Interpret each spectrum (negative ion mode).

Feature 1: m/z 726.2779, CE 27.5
666.2558 (878, C35H40NO12- (C2H4O2 lost)), 567.6230 (28), 347.1722 (109, C16H27O8-), 329.1612 (378, C16H25O7-), 318.0757 (43), 306.0777 (53, C18H12NO4-), 288.0676 (31), 277.1292 (111, C12H21O7-), 262.0871 (35), 167.1077 (40, C10H15O2-), 161.0457 (170, C6H9O5-), 159.0313 (24), 149.0975 (44, C10H13O-), 119.0355 (29), 113.0243 (224, C5H5O3-), 101.0243 (242, C4H5O3-), 95.0135 (24), 89.0243 (216, C3H5O3-), 85.0294 (157, C4H5O2-), 73.0295 (37), 71.0138 (355, C3H3O2-), 59.0138 (999, C2H3O2-)
Interpretation: Ion formula probably C37H44NO14-. Confidence 0.51.

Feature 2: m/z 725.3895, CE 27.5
725.3890 (999, C34H62O14P- (precursor)), 259.0224 (32, C6H12O9P-), 255.2605 (19), 255.2333 (590, C16H31O2-), 241.0121 (280, C6H10O8P-), 223.0015 (53, C6H8O7P-), 171.1027 (768, C9H15O3-), 152.9960 (137, C3H6O5P-), 96.9697 (69, H2O4P-), 78.9590 (224, O3P-)
Interpretation: Tentatively the lipid PI 25:1;O (C34H63O14P, [M-H]-). Confidence 0.55.

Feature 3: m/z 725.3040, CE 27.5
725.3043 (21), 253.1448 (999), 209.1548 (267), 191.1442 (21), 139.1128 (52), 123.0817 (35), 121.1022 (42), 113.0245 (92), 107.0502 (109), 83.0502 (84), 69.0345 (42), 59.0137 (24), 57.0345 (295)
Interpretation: Tentative formulas, best first: C35H49O16- (score 0.74, explains 93%). Top candidate: [M-H]- of C35H50O16. Assuming C35H49O16-: fragment formulas: 253.1448 C14H21O4-, 209.1548 C13H21O2-, 139.1128 C9H15O-, 121.1022 C9H13-, 113.0245 C5H5O3-, 107.0502 C7H7O-, 83.0502 C5H7O-, 69.0345 C4H5O-, 57.0345 C3H5O-. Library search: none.

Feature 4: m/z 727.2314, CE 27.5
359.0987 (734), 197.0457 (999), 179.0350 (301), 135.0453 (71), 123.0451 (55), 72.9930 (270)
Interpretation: Tentative formulas, best first: C29H43O21- (score 0.57, explains 100%); C30H39N4O17- (score 0.22, explains 100%); C40H40O11P- (score 0.20, explains 100%). Assuming C29H43O21-: peaks explained: 359.0987 C15H19O10-, 197.0457 C9H9O5-, 179.0350 C9H7O4-, 135.0453 C8H7O2-, 123.0451 C7H7O2-, 72.9930 C2HO3-. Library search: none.

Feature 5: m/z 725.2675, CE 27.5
725.2575 (29), 605.2268 (34), 531.1897 (67, C27H31O11- (C7H14O6 lost)), 485.1659 (43, C22H29O12-), 463.1625 (39), 369.1353 (33), 223.0618 (45, C11H11O5-), 164.0474 (46), 161.0454 (215, C6H9O5-), 159.0306 (24), 113.0243 (88, C5H5O3-), 101.0245 (98, C4H5O3-), 99.0086 (26), 89.0243 (36), 85.0295 (72, C4H5O2-), 73.0293 (46, C3H5O2-), 71.0138 (157, C3H3O2-), 59.0138 (999, C2H3O2-)
Interpretation: Ion formula probably C34H45O17-. Confidence 0.58.

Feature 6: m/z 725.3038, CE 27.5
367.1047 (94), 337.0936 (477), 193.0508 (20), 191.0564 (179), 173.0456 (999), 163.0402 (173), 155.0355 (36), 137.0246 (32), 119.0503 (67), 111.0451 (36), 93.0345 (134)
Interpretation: Tentative formulas, best first: C35H49O16- (score 0.72, explains 100%). Top candidate: [M-H]- of C35H50O16. Assuming C35H49O16-: fragment formulas: 367.1047 C17H19O9-, 337.0936 C16H17O8-, 191.0564 C7H11O6-, 173.0456 C7H9O5-, 163.0402 C9H7O3-, 119.0503 C8H7O-, 93.0345 C6H5O-. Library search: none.

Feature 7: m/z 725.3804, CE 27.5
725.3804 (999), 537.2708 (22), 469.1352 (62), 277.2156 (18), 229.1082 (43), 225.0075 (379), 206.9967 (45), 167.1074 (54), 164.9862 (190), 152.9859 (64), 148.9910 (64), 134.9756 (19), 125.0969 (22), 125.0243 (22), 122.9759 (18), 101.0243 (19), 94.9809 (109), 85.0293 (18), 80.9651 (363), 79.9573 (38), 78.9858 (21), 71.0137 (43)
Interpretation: Small ions: 125.0243 C6H5O3-, 101.0243 C4H5O3-, 71.0137 C3H3O2-. No confident formula. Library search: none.

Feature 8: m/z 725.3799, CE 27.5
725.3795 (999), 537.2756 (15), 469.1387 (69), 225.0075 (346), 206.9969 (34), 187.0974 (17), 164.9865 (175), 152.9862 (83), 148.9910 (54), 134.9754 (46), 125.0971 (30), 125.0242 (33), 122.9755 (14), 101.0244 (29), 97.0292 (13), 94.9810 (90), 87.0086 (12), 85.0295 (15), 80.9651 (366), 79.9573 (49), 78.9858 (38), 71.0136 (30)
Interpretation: Small ions: 125.0971 C8H13O-, 125.0242 C6H5O3-, 101.0244 C4H5O3-, 71.0136 C3H3O2-. No confident formula. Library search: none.

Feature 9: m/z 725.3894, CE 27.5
725.3892 (999, C34H62O14P- (precursor)), 259.0219 (20), 255.2332 (633, C16H31O2-), 241.0121 (293, C6H10O8P-), 223.0013 (68, C6H8O7P-), 171.1027 (796, C9H15O3-), 152.9960 (169, C3H6O5P-), 96.9696 (53, H2O4P-), 78.9590 (277, O3P-)
Interpretation: Tentatively the lipid PI 25:1;O (C34H63O14P, [M-H]-). Confidence 0.55.

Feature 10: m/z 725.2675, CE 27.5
725.2575 (29), 605.2268 (34), 531.1897 (67, C27H31O11- (C7H14O6 lost)), 485.1659 (43, C22H29O12-), 463.1625 (39), 369.1353 (33), 223.0618 (45, C11H11O5-), 164.0474 (46), 161.0454 (215, C6H9O5-), 159.0306 (24), 113.0243 (88, C5H5O3-), 101.0245 (98, C4H5O3-), 99.0086 (26), 89.0243 (36), 85.0295 (72, C4H5O2-), 73.0293 (46, C3H5O2-), 71.0138 (157, C3H3O2-), 59.0138 (999, C2H3O2-)
Interpretation: Ion formula probably C34H45O17-. Confidence 0.58.

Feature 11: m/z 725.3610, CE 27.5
725.3632 (645, C33H57O17- (precursor)), 503.1924 (292), 415.1469 (321, C15H27O13-), 339.1243 (95, C20H19O5-), 327.2179 (999, C18H31O5-), 324.1017 (47), 309.2076 (52, C18H29O4-), 309.1139 (48, C19H17O4-), 294.0903 (48), 291.1974 (63, C18H27O3-), 229.1446 (127, C12H21O4-), 211.1340 (225, C12H19O3-), 183.1393 (185, C11H19O2-), 171.1027 (249, C9H15O3-), 163.0612 (49, C6H11O5-), 137.0972 (44, C9H13O-), 113.0243 (50, C5H5O3-), 101.0244 (105, C4H5O3-), 89.0244 (223, C3H5O3-), 85.0295 (138, C4H5O2-), 71.0137 (168, C3H3O2-), 59.0138 (337, C2H3O2-)
Interpretation: Ion formula probably C33H57O17-. Confidence 0.56.

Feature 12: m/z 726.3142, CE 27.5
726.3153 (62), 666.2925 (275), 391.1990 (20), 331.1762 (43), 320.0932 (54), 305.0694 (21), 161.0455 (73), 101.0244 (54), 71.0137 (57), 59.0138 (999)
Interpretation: Neutral losses: C2H4O2 to 666.2925. Small ions: 101.0244 C4H5O3-, 71.0137 C3H3O2-, 59.0138 C2H3O2-. Tentative formulas, best first: C38H48NO13- (score 0.28, explains 91%). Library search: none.

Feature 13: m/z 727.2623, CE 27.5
385.1144 (999, C17H21O10-), 341.1396 (511, C20H21O5-), 326.1161 (824, C19H18O5-•), 325.0927 (623, C15H17O8-), 311.0931 (879, C18H15O5-), 298.1224 (117, C18H18O4-•), 295.0817 (441, C14H15O7-), 283.0991 (100), 265.0718 (995, C13H13O6-), 250.0487 (124, C12H10O6-•), 237.0760 (113), 223.0614 (834, C11H11O5-), 221.0820 (533, C12H13O4-), 208.0379 (152, C10H8O5-•), 206.0584 (300, C11H10O4-•), 205.0508 (653, C11H9O4-), 190.0276 (223, C10H6O4-•), 179.0716 (187, C10H11O3-), 164.0480 (371, C9H8O3-•), 149.0245 (87, C8H5O3-), 71.0139 (70, C3H3O2-), 59.0138 (115, C2H3O2-)
Interpretation: Ion formula probably C37H43O15-. Confidence 0.60.

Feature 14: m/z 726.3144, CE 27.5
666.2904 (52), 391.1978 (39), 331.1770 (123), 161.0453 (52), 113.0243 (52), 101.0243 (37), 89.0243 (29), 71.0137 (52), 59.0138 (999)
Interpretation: Small ions: 113.0243 C5H5O3-, 71.0137 C3H3O2-, 59.0138 C2H3O2-. Tentative formulas, best first: C38H48NO13- (score 0.34, explains 100%). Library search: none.

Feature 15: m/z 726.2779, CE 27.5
666.2558 (878, C35H40NO12- (C2H4O2 lost)), 567.6230 (28), 347.1722 (109, C16H27O8-), 329.1612 (378, C16H25O7-), 318.0757 (43), 306.0777 (53, C18H12NO4-), 288.0676 (31), 277.1292 (111, C12H21O7-), 262.0871 (35), 167.1077 (40, C10H15O2-), 161.0457 (170, C6H9O5-), 159.0313 (24), 149.0975 (44, C10H13O-), 119.0355 (29), 113.0243 (224, C5H5O3-), 101.0243 (242, C4H5O3-), 95.0135 (24), 89.0243 (216, C3H5O3-), 85.0294 (157, C4H5O2-), 73.0295 (37), 71.0138 (355, C3H3O2-), 59.0138 (999, C2H3O2-)
Interpretation: Ion formula probably C37H44NO14-. Confidence 0.51.

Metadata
Organism listed for the study: Coptis chinensis
Mass spectrometer: Q Exactive
Project: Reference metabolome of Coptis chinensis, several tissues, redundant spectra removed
